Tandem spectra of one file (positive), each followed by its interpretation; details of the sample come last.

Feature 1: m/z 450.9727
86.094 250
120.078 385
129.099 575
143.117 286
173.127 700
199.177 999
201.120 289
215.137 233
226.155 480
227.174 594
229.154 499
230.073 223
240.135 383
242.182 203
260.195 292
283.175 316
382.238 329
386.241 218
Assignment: Fragments with one fitting formula: 143.117 C7H15N2O+. Retention 3.6 min.

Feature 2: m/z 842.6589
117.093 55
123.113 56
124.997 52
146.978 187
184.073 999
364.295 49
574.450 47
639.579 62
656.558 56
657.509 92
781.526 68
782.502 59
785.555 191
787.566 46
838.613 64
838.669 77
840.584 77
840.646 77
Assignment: The ion is C48H93NO8P+. Retention 10.5 min.

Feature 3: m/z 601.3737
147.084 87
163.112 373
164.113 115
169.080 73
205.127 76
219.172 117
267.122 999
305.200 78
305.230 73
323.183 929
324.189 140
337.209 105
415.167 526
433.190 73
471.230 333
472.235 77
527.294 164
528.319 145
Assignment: Ion C35H53O8+, likely [M+H]+ of C35H52O8; structure open. Retention 8.5 min.
Fragment ions: m/z 528.319 C35H44O4+• | m/z 527.294 C31H43O7+ (loss of C4H10O) | m/z 323.183 C18H27O5+ | m/z 305.230 C16H33O5+ | m/z 267.122 C14H19O5+ | m/z 219.172 C15H23O+ | m/z 163.112 C11H15O+
Possible structures for C35H52O8 [M+H]+ (probability): CC(C)(C)c1cc(CCC(=O)OCC(CO)(CO)COC(=O)CCc2cc(C(C)(C)C)c(O)c(C(C)(C)C)c2)ccc1O (in silico), p=12% | something else, p=88%

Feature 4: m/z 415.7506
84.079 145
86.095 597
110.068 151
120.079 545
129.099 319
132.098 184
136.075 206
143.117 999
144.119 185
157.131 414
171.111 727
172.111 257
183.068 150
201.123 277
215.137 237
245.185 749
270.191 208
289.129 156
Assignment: Fragments with one fitting formula: 172.111 C12H14N+, 136.075 C8H10NO+, 120.079 C8H10N+, 86.095 C5H12N+, 84.079 C5H10N+. Commonly read as 136.075 (tyrosine immonium), 120.079 (phenylalanine immonium), 86.095 (leucine or isoleucine immonium), though other structures fit. Retention 3.6 min.

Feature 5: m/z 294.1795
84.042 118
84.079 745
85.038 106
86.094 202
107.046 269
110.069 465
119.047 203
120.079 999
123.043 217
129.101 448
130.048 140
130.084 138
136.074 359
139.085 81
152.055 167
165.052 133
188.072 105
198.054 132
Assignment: Fragments with one fitting formula: 120.079 C8H10N+. Commonly read as 120.079 (phenylalanine immonium), though other structures fit. Retention 0.5 min.

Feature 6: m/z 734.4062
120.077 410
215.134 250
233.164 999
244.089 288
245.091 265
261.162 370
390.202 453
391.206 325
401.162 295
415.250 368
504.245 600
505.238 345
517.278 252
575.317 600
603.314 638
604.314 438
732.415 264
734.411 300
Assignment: Ion C35H56N7O10+, likely [M+H]+ of C35H55N7O10; structure open. This scan alone may not settle the call. Retention 4.0 min.
Fragment ions: m/z 734.411 C35H56N7O10+ (precursor) | m/z 517.278 C29H41O8+ | m/z 504.245 C26H36N2O8+• | m/z 261.162 C20H21+ | m/z 245.091 C13H13N2O3+ | m/z 233.164 C14H21N2O+

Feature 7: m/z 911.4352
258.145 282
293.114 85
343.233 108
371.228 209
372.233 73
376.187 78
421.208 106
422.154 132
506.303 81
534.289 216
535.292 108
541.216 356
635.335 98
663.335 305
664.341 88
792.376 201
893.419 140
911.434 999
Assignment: Losses from the precursor: H2O to 893.419. Retention 3.5 min.

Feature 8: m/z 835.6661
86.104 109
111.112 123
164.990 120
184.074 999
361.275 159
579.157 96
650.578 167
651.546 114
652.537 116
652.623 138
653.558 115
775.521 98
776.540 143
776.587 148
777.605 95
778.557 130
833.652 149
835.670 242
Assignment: Likely the lipid SM 44:5;O2 (C49H91N2O6P, [M+H]+). Retention 11.5 min.
Fragment ions: m/z 835.670 C49H92N2O6P+ (precursor) | m/z 776.587 C46H83NO6P+ (loss of C3H9N) | m/z 652.537 C39H75NO4P+ | m/z 651.546 C40H76O4P+ | m/z 650.578 C37H81NO5P+

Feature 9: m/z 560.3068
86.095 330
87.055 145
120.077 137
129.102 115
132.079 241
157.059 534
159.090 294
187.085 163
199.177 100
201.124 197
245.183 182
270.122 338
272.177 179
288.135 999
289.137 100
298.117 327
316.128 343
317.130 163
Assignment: Best ion formula, uncertain: C28H42N5O7+. Retention 4.3 min.
Fragment ions: m/z 316.128 C16H18N3O4+ | m/z 298.117 C16H16N3O3+ | m/z 288.135 C20H18NO+ | m/z 270.122 C15H16N3O2+ | m/z 201.124 C12H15N3+• | m/z 187.085 C11H11N2O+ | m/z 159.090 C10H11N2+ | m/z 157.059 C6H9N2O3+ | m/z 129.102 C6H13N2O+ | m/z 87.055 C3H7N2O+ | m/z 86.095 C5H12N+

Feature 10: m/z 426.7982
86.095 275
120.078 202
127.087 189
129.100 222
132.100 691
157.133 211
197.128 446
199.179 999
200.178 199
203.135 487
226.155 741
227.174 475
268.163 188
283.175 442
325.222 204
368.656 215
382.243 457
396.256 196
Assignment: Fragments with one fitting formula: 157.133 C8H17N2O+. Retention 3.9 min.

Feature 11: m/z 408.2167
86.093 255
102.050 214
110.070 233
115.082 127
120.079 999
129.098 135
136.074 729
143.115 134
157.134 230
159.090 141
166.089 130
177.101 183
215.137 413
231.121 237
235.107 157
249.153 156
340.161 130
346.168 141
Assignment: Best ion formula, uncertain: C25H30NO4+. This scan alone may not settle the call. Some main peaks are unassigned, so the spectrum may be mixed. Retention 3.6 min.

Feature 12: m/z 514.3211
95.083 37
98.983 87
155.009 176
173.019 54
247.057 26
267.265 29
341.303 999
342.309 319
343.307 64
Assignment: A weak lead: LPG 18:0, C24H49O9P, [M+H]+. The selected precursor is its M+1 isotope peak. Retention 7.5 min.

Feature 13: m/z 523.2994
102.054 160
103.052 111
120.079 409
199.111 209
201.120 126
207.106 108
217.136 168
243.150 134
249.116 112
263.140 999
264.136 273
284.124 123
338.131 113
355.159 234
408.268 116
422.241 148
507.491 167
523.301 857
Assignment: Fragments with one fitting formula: 102.054 C4H8NO2+. Retention 4.4 min.

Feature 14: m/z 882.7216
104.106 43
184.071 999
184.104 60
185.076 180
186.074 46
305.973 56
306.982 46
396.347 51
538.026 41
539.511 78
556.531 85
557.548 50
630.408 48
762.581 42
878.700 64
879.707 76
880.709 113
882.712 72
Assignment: Best ion formula, uncertain: C52H99NO7P+. The selected precursor is its M+2 isotope peak. Retention 10.4 min.

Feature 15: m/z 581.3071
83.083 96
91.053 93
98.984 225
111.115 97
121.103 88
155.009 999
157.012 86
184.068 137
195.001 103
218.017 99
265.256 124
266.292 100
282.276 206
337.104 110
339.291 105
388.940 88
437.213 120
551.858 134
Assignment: Best ion formula, uncertain: C27H50O11P+. Another ion of the same compound would help confirm this. Retention 6.6 min.
Fragment ions: m/z 437.213 C16H38O11P+ | m/z 337.104 C13H22O8P+ | m/z 155.009 C3H8O5P+ | m/z 98.984 H4O4P+ | m/z 91.053 C7H7+

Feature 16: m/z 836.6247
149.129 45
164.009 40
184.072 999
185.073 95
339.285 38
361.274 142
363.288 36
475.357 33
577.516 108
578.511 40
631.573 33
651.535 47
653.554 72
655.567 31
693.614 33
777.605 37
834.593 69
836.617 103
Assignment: Best ion formula, uncertain: C47H92KNO6P+. Another ion of the same compound would help confirm this. Retention 8.6 min.
Fragment ions: m/z 836.617 C47H92KNO6P+ (precursor) | m/z 361.274 C26H35N+•

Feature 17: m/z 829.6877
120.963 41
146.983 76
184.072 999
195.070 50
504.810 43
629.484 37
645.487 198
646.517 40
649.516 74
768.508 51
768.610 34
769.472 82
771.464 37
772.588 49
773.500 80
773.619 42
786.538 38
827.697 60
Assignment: Likely the lipid PC O-40:2 (C48H94NO7P, [M+H]+). The selected precursor is its M+1 isotope peak. Retention 12.1 min.

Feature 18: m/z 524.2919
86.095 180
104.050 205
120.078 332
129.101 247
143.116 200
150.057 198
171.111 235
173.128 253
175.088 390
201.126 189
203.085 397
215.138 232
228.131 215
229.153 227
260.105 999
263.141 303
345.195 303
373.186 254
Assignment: Fragments with one fitting formula: 104.050 C7H6N+. Retention 3.5 min.

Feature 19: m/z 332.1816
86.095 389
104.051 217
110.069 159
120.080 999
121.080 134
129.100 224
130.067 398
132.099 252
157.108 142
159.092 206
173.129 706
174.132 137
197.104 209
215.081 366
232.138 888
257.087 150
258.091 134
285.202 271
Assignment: Fragments with one fitting formula: 120.080 C8H10N+, 86.095 C5H12N+. Commonly read as 120.080 (phenylalanine immonium), 86.095 (leucine or isoleucine immonium), though other structures fit. Retention 3.3 min.

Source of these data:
Organism: Homo sapiens
MS platform: maXis
Extract: ethyl acetate and methanol
Method: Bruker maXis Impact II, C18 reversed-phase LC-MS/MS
Material: sputum
Clinical group: cystic fibrosis
Project: Longitudinal CF Sputum Samples
